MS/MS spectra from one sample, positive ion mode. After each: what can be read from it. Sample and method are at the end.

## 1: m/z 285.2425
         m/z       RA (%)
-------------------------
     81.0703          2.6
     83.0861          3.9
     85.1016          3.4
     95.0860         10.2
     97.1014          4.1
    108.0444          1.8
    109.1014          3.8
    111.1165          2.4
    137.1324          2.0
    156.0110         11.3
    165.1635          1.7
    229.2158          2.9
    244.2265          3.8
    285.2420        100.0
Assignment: Low-mass fragments fit 109.1014 C8H13+, 97.1014 C7H13+, 95.0860 C7H11+, 85.1016 C6H13+, 83.0861 C6H11+. Eluted at 374 s.

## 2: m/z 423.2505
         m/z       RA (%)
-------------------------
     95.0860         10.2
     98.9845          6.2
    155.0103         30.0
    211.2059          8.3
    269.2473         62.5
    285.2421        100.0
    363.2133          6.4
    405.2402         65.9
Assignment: Low-mass fragments fit 95.0860 C7H11+. Eluted at 373 s.

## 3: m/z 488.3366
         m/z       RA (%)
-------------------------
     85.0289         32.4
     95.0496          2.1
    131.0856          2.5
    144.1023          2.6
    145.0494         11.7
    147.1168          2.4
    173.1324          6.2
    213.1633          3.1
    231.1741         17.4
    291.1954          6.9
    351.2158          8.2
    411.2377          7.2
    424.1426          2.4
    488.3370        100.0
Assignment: Low-mass fragments fit 173.1324 C13H17+, 147.1168 C11H15+, 144.1023 C7H14NO2+, 131.0856 C10H11+, 85.0289 C4H5O2+. Eluted at 371 s.

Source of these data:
Source: Homo sapiens
Instrument: Q Exactive
Sample metadata: method: Q Exactive; material: feces
Project: AMG SeedGrant
